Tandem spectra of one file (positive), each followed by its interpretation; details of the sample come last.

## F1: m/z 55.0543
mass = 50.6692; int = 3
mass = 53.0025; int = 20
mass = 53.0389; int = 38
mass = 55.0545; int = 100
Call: Composition C4H7+; not identified further. This ion alone may not settle the call. Retention time: 106 s.

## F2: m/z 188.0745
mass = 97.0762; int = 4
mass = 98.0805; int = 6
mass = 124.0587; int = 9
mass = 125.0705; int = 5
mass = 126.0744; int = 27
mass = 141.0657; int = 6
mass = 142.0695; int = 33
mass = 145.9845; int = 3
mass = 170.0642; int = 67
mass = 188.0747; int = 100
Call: Composition C7H11N2O4+; not identified further. What was isolated is the M+1 isotope of that ion. Retention time: 109 s.

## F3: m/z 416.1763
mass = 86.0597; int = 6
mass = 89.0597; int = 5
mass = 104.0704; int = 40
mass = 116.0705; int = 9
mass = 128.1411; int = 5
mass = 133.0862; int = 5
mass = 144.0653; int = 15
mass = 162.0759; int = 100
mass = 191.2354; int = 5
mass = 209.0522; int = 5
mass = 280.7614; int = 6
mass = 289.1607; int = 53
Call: Small ions: 162.0759 C6H12NO4+, 144.0653 C6H10NO3+, 133.0862 C6H13O3+, 116.0705 C5H10NO2+, 104.0704 C4H10NO2+, 86.0597 C4H8NO+. No formula scored well. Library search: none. Retention time: 116 s.

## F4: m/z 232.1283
mass = 84.0443; int = 19; assignment = C4H6NO+
mass = 96.0806; int = 5; assignment = C6H10N+
mass = 101.0708; int = 7; assignment = C4H9N2O+
mass = 110.0235; int = 7; assignment = C5H4NO2+
mass = 124.0754; int = 9; assignment = C7H10NO+
mass = 128.0341; int = 4; assignment = C5H6NO3+
mass = 130.0497; int = 30; assignment = C5H8NO3+
mass = 142.0861; int = 24; assignment = C7H12NO2+ (C2H6N2O2 lost)
mass = 147.0762; int = 32; assignment = C5H11N2O3+ (C4H7NO lost)
mass = 170.0809; int = 25; assignment = C8H12NO3+ (CH6N2O lost)
mass = 188.0914; int = 41; assignment = C8H14NO4+ (CH4N2 lost)
mass = 196.0601; int = 100
mass = 198.0757; int = 17
mass = 214.0705; int = 37
mass = 215.1023; int = 17; assignment = C9H15N2O4+ (NH3 lost)
Call: C9H18N3O4+; most likely C9H17N3O4 as [M+H]+. No structure assigned. Class: Carboxylic acids and derivatives. Retention time: 117 s.

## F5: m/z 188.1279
mass = 60.0809; int = 18; assignment = C3H10N+
mass = 61.0398; int = 9
mass = 84.0442; int = 37; assignment = C4H6NO+
mass = 100.0755; int = 6; assignment = C5H10NO+ (C4H8O2 lost)
mass = 102.0548; int = 24; assignment = C4H8NO2+ (C5H10O lost)
mass = 117.1020; int = 9
mass = 124.0755; int = 5; assignment = C7H10NO+ (C2H8O2 lost)
mass = 128.0340; int = 6
mass = 129.0737; int = 5
mass = 130.0496; int = 14; assignment = C5H8NO3+ (C4H10 lost)
mass = 142.0697; int = 6
mass = 142.0864; int = 14; assignment = C7H12NO2+ (C2H6O lost)
mass = 142.1055; int = 15
mass = 144.1380; int = 64; assignment = C8H18NO+ (CO2 lost)
mass = 156.1073; int = 12
mass = 165.1125; int = 24
mass = 169.0969; int = 11
mass = 170.0639; int = 6
mass = 170.0808; int = 16
mass = 171.0842; int = 7
mass = 183.1488; int = 14
mass = 188.1278; int = 100; assignment = C9H18NO3+ precursor
Call: Ion formula probably C9H18NO3+. This spectrum alone may not be enough to confirm it. Retention time: 119 s.

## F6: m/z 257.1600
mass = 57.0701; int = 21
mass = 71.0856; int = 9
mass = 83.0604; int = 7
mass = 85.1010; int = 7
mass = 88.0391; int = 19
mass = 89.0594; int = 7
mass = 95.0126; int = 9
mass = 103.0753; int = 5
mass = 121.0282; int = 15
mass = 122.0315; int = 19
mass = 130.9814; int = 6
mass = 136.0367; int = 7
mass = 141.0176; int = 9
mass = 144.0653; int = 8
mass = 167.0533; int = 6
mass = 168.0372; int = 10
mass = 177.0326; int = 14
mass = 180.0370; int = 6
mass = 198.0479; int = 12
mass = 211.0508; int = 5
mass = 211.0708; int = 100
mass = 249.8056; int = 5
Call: Ion formula probably C11H21N4O3+. This spectrum alone may not be enough to confirm it. Retention time: 120 s.

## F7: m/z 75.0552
mass = 57.0337; int = 12
mass = 58.0290; int = 100; assignment = C2H4NO+ (NH3 lost)
mass = 75.0552; int = 35; assignment = C2H7N2O+ precursor
Call: C2H7N2O+; most likely C2H6N2O as [M+H]+. No structure assigned. Retention time: 123 s.
Chance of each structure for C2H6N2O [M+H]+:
Acethydrazide, CC(=O)NN (16%)
Glycinamide, NCC(N)=O (6%)
Methylurea, CNC(N)=O (4%)
not listed (74%)

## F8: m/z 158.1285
mass = 58.0653; int = 6; assignment = C3H8N+
mass = 68.0495; int = 3; assignment = C4H6N+ (C3H10N2O lost)
mass = 70.0651; int = 19; assignment = C4H8N+ (C3H8N2O lost)
mass = 71.0491; int = 37; assignment = C4H7O+ (C3H9N3 lost)
mass = 71.0603; int = 21; assignment = C3H7N2+ (C4H9NO lost)
mass = 84.0443; int = 5; assignment = C4H6NO+ (C3H10N2 lost)
mass = 84.0804; int = 3; assignment = C5H10N+ (C2H6N2O lost)
mass = 88.0756; int = 24; assignment = C4H10NO+ (C3H6N2 lost)
mass = 88.0868; int = 7; assignment = C3H10N3+ (C4H6O lost)
mass = 94.0650; int = 3; assignment = C6H8N+ (CH8N2O lost)
mass = 98.0599; int = 4; assignment = C5H8NO+ (C2H8N2 lost)
mass = 111.0553; int = 5
mass = 112.0213; int = 8
mass = 112.0584; int = 22
mass = 112.0753; int = 20; assignment = C6H10NO+ (CH6N2 lost)
mass = 114.0544; int = 2
mass = 114.0658; int = 4
mass = 116.0708; int = 2
mass = 127.0864; int = 5; assignment = C6H11N2O+ (CH5N lost)
mass = 140.0707; int = 9
mass = 140.1066; int = 3
mass = 158.1288; int = 100; assignment = C7H16N3O+ precursor
Call: C7H16N3O+; most likely C7H15N3O as [M+H]+. No structure assigned. Retention time: 127 s.

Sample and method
Species: Homo sapiens
Method: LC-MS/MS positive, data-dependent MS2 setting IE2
Material: urine
Treatment: smokers
Dataset: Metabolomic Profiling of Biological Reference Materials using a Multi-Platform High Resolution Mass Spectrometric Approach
